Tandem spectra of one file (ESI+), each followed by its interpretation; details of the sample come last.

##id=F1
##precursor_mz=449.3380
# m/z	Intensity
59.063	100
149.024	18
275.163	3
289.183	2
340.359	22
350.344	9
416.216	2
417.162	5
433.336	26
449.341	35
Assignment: Ion formula C26H45N2O4+; adduct and structure open. Another ion of the same compound would help confirm this. Some main peaks are unassigned, so the spectrum may be mixed. Observed at 307 s.

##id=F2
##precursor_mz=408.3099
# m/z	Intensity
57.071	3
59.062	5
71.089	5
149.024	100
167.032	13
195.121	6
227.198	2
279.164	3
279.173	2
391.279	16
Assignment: Ion C24H42NO4+, likely [M+NH4]+ of C24H38O4; structure open. Likely class: Benzene and substituted derivatives. (p = 0.84). Observed at 308 s.
Peak assignments: 149.024: C8H5O3+
Chance of each structure for C24H38O4 [M+NH4]+: Bis(2-ethylhexyl) terephthalate, CCCCC(CC)COC(=O)c1ccc(C(=O)OCC(CC)CCCC)cc1 0.30 | bis(2-ethylhexyl) benzene-1,3-dicarboxylate, CCCCC(CC)COC(=O)c1cccc(C(=O)OCC(CC)CCCC)c1 0.09 | dioctyl benzene-1,4-dicarboxylate, CCCCCCCCOC(=O)c1ccc(C(=O)OCCCCCCCC)cc1 0.06 | bis(6-methylheptyl) benzene-1,3-dicarboxylate, CC(C)CCCCCOC(=O)c1cccc(C(=O)OCCCCCC(C)C)c1 0.04 | dioctyl benzene-1,3-dicarboxylate, CCCCCCCCOC(=O)c1cccc(C(=O)OCCCCCCCC)c1 0.04 | not listed 0.47

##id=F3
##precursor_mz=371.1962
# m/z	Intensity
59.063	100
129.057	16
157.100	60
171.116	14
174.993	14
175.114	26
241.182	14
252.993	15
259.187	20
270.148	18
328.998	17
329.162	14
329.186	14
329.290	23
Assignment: Mass differences fit C2H2O to 329.186. Observed at 311 s.

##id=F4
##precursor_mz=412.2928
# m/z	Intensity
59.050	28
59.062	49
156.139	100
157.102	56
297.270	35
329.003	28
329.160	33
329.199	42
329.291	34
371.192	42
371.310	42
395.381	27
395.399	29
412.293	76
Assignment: Fragments with one fitting formula: 157.102 C12H13+, 59.050 C3H7O+. Observed at 311 s.

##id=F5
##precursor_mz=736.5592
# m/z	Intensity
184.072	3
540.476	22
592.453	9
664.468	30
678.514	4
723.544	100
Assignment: Candidate ion formulas, none certain: C39H78NO11+, score 0.10. Observed at 312 s.

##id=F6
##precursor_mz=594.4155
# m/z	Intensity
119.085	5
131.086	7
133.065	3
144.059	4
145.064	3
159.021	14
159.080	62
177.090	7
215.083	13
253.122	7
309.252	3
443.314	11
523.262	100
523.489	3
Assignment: Fragments with one fitting formula: 131.086 C10H11+, 119.085 C9H11+. Observed at 316 s.

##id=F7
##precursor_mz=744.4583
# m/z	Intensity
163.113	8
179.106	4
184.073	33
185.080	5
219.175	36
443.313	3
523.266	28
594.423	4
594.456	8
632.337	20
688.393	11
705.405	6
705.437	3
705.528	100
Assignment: Mass differences fit C4H8 to 688.393. Fragments with one fitting formula: 163.113 C11H15O+. Observed at 316 s.

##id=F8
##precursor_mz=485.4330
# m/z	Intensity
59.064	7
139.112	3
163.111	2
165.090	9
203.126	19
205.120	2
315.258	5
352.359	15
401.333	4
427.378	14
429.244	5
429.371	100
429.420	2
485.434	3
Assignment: Candidate ion formulas, none certain: C28H57N2O4+, score 0.43; C33H57O2+, score 0.17. Mass differences fit C4H8 to 429.371. Observed at 324 s.

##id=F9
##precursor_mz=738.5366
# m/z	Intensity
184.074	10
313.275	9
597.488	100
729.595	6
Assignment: Candidate ion formulas, none certain: C40H78NNaO7P+, score 0.18. Observed at 355 s.

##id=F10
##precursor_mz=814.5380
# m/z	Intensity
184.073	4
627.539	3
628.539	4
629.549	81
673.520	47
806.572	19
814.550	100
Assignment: Tentative composition C45H78NNaO8P+. Observed at 366 s.

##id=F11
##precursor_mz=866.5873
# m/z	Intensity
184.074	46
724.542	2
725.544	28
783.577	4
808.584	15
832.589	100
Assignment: Tentative composition C48H85NO10P+. Observed at 368 s.

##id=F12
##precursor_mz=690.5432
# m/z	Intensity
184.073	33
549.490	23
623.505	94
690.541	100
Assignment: Probably PC O-30:1, C38H76NO7P, as [M+H]+. (p = 0.81). Observed at 372 s.
Peak assignments: 184.073: C5H15NO4P+ | 549.490: C35H65O4+ | 690.541: precursor

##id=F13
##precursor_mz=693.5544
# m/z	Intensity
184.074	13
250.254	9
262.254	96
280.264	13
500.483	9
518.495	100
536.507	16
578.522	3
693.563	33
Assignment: Candidate ion formulas, none certain: C37H78N2O7P+, score 0.37. Observed at 377 s.

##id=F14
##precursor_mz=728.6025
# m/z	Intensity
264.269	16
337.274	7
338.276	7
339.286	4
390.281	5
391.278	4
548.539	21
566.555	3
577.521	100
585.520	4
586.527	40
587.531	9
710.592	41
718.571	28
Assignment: Probably HexCer 36:1;O2, C42H81NO8, as [M+H]+. This scan alone may not settle the call. (p = 0.85). Observed at 405 s.
Peak assignments: 264.269: C18H34N+ | 337.274: C21H37O3+ | 390.281: C27H36NO+ | 548.539: C36H70NO2+ | 577.521: C37H69O4+ | 710.592: C42H80NO7+

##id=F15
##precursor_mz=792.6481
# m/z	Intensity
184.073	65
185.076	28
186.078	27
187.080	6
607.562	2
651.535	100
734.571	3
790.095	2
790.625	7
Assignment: A weak lead: PC O-36:0;O, C44H90NO8P, [M+H]+. (p = 0.68). Observed at 432 s.
Peak assignments: 184.073: C5H15NO4P+ | 651.535: C36H76O7P+

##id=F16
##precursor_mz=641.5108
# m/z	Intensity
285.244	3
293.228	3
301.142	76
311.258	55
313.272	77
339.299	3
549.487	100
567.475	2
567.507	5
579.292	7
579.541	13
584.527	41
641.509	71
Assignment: Candidate ion formulas, none certain: C36H69N2O7+, score 0.23. Observed at 446 s.

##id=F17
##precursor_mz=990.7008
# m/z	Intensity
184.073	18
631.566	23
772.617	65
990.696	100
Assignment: Tentative composition C60H97NO8P+. (p = 0.63). Observed at 447 s.
Peak assignments: 184.073: C5H15NO4P+ | 631.566: C41H75O4+ | 990.696: precursor
Chance of each structure: CCCCCCCCCCCCCCCCCCCCCCCCCCCCCC(=O)OC(C(=O)CCCCC)C(COP(=O)([O-])OCC[N+](C)(C)C)Oc1ccc2ccc3cccc4ccc1c2c34 as [M+H]+ 0.28 | CCCCCCCCCCCCCCCCCCCCCCCCCCCCCC(=O)OC(C(=O)CCCCC)C(COP(=O)(O)OCC[N+](C)(C)C)Oc1ccc2ccc3cccc4ccc1c2c34 as [M]+ 0.03 | not listed 0.69

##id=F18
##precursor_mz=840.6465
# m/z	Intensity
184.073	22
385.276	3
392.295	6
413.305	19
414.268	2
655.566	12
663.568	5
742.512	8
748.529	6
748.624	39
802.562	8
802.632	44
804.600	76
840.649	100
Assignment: A weak lead: PC 40:3, C48H91NO8P, [M]+. (p = 0.51). Observed at 450 s.
Peak assignments: 184.073: C5H15NO4P+ | 385.276: C25H37O3+ | 655.566: C43H75O4+ | 748.624: C42H87NO7P+ | 802.632: C45H89NO8P+ | 804.600: C48H85O7P+• | 840.649: precursor

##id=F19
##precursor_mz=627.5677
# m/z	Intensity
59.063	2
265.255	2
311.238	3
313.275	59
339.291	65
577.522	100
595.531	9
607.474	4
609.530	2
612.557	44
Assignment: Ion formula C37H75N2O5+; adduct and structure open. Another ion of the same compound would help confirm this. Observed at 472 s.

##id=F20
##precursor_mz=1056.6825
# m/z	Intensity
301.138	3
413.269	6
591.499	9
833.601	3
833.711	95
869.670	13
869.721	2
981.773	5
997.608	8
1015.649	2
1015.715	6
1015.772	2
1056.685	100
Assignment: Probably PC 54:12, C62H100NO8P, as [M+K]+. Another ion of the same compound would help confirm this. (p = 0.78). Observed at 473 s.
Peak assignments: 997.608: C59H91KO8P+ | 1056.685: precursor

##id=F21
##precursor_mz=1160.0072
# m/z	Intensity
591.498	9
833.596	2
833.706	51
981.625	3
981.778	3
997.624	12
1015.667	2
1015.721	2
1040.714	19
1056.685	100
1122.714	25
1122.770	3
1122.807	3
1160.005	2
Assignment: Ion formula C70H136NaO10+; adduct and structure open. Another ion of the same compound would help confirm this. Some main peaks are unassigned, so the spectrum may be mixed. Observed at 473 s.

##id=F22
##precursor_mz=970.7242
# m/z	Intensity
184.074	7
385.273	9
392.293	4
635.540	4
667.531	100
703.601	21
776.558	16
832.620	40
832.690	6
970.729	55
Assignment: A weak lead: PC 50:8, C58H100NO8P, [M+H]+. (p = 0.64). Observed at 481 s.
Peak assignments: 184.074: C5H15NO4P+ | 776.558: C45H79NO7P+ | 832.620: C49H87NO7P+ | 832.690: C51H95NO5P+ | 970.729: precursor

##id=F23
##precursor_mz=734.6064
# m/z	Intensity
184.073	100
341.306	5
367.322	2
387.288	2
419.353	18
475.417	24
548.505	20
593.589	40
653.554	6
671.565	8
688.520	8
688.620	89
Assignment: Tentative composition C41H85NO7P+. Likely class: Glycerophospholipids. (p = 0.77). Observed at 488 s.
Peak assignments: 184.073: C5H15NO4P+ | 341.306: C21H41O3+ | 593.589: C39H77O3+

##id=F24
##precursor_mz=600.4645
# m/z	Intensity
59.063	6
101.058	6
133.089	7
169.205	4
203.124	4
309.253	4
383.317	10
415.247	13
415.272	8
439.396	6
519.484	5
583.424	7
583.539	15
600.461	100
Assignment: Unknown. Observed at 494 s.

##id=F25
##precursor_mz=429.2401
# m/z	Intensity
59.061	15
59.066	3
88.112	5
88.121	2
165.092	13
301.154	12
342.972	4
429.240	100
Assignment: Candidate ion formulas, none certain: C24H33N2O5+, score 0.19. Fragments with one fitting formula: 88.112 C5H14N+, 59.061 C2H7N2+. Observed at 513 s.

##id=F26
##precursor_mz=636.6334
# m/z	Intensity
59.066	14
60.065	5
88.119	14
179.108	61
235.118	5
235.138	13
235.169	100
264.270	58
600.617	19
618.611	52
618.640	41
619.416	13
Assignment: Ion formula C41H82NO3+; adduct and structure open. This scan alone may not settle the call. Observed at 520 s.

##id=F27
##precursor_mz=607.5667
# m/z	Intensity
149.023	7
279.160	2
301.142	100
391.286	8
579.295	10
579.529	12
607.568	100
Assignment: Candidate ion formulas, none certain: C39H75O4+, score 0.60. The first would be C39H74O4 as [M+H]+. Observed at 531 s.

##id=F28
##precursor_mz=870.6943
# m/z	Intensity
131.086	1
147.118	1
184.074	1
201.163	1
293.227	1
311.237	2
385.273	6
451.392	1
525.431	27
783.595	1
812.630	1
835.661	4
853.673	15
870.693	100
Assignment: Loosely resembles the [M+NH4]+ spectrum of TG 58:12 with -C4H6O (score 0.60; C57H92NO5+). Mass differences fit H2O + NH3 to 835.661. Observed at 536 s.

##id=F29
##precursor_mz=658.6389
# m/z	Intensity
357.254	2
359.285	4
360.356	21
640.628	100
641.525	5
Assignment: Candidate ion formulas, none certain: C40H84NO5+, score 0.70. The first would be C40H83NO5 as [M+H]+. Mass differences fit H2O to 640.628. Observed at 559 s.

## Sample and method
Source: Mus musculus
Material: retinal tissue
Genotype: wild type
Time: 1 year old
Data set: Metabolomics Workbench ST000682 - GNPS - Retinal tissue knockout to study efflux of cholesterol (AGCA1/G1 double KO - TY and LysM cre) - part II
